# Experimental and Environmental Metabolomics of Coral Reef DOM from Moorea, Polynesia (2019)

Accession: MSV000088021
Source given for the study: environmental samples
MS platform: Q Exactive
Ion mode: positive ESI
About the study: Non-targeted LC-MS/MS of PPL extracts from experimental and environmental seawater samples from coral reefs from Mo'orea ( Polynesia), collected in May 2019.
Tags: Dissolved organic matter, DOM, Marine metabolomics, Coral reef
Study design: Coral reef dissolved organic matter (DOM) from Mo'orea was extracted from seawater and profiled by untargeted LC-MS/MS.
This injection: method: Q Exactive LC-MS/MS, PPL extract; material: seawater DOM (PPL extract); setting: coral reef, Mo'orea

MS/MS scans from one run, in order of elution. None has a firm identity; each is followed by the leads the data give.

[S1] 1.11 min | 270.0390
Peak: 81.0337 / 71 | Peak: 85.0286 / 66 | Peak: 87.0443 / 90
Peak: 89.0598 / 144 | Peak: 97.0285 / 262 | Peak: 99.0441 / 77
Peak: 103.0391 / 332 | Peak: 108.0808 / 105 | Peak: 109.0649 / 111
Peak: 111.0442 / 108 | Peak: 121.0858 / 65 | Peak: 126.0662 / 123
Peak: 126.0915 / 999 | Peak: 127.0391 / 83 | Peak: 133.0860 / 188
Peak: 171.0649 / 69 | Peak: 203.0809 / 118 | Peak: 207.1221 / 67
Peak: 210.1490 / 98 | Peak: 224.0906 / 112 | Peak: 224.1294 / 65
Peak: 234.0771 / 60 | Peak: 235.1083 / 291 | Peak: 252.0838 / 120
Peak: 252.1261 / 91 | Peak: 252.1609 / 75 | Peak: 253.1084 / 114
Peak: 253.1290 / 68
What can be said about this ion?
By mass alone: 133.0860 C6H13O3+, 126.0662 C5H8N3O+, 103.0391 C4H7O3+, 97.0285 C5H5O2+, 89.0598 C4H9O2+.

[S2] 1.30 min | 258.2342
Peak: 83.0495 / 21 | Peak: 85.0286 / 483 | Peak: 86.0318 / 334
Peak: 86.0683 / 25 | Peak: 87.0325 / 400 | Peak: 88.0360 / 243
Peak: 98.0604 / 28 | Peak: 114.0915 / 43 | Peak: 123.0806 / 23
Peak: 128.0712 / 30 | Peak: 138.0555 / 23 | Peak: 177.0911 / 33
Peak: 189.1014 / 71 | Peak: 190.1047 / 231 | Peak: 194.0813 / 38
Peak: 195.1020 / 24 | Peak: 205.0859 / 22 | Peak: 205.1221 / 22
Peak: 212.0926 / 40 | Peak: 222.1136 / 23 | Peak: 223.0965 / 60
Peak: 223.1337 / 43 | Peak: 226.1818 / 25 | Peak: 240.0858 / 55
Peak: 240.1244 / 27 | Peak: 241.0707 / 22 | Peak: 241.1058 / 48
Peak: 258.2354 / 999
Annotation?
No confident match or formula.

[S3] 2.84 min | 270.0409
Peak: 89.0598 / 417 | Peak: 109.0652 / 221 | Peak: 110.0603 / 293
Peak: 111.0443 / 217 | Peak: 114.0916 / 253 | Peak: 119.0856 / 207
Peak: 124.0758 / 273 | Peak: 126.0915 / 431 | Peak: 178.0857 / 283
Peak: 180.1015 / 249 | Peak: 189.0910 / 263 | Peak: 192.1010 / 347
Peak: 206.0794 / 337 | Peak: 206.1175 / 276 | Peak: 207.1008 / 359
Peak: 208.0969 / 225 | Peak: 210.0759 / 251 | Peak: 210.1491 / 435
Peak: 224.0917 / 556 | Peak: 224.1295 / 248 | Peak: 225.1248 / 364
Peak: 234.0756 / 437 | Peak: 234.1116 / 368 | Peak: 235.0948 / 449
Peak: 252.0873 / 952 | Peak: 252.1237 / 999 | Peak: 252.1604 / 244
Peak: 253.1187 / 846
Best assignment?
By mass alone: 89.0598 C4H9O2+.

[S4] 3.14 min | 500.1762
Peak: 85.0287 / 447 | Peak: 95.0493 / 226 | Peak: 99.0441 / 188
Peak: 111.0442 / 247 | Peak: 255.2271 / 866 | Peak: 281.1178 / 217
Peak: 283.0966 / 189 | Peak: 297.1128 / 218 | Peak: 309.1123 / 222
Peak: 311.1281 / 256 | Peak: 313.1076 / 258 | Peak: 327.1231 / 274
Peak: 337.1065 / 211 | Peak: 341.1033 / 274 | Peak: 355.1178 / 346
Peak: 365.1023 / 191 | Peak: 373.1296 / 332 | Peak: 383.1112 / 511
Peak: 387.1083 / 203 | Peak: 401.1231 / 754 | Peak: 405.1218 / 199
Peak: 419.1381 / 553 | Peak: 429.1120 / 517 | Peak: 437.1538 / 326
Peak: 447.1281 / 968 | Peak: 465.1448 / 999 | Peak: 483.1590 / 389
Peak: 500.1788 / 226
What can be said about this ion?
Fragment formulas: 447.1281 C22H23O10+, 401.1231 C21H21O8+, 85.0287 C4H5O2+. Ion formula probably C22H30NO12+.

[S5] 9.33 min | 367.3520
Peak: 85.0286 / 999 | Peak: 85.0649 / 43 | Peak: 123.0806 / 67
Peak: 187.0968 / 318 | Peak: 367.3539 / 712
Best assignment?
By mass alone: 123.0806 C8H11O+, 85.0286 C4H5O2+.
